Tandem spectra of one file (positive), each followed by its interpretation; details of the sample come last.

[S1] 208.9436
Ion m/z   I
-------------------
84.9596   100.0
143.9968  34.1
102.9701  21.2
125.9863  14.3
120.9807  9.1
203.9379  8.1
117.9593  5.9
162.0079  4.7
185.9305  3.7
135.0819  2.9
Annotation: Reads as inorganic or metal-containing ion. Estimated probability 0.80. RT 4.6 min.

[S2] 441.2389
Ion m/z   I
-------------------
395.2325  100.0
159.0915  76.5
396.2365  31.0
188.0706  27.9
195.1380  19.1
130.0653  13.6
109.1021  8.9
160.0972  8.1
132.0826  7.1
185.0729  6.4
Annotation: Mass differences fit CH2O2 to 395.2325. Low-mass fragments fit 159.0915 C10H11N2+, 130.0653 C9H8N+, 109.1021 C8H13+. No formula scored well. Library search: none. RT 4.6 min.

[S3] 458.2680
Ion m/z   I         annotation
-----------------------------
395.2407  100.0     C20H33N3O5+•
85.0292   36.5      C4H5O2+
159.0938  36.0
396.2422  27.1
188.0737  25.2      C8H14NO2S+
441.2456  22.0
119.0866  12.2
184.0750  10.5
423.2338  9.0
205.0986  7.0
Annotation: Tentatively tirofiban, CCCCS(=O)(=O)NC(Cc1ccc(OCCCCC2CCNCC2)cc1)C(=O)O or a related isomer (C22H36N2O5S, [M+NH4]+). Estimated probability 0.69. RT 4.6 min.
Candidates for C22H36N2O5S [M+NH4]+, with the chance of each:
- tirofiban, CCCCS(=O)(=O)NC(Cc1ccc(OCCCCC2CCNCC2)cc1)C(=O)O (0.15)
- other (0.85)

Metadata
Sample origin: Homo sapiens
MS platform: Q Exactive
Preparation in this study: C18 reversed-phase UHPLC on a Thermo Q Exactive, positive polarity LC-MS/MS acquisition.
Method: C18 RP-UHPLC, positive mode, Q Exactive
Material: blood plasma
Project: ONR HumanStudy
Repository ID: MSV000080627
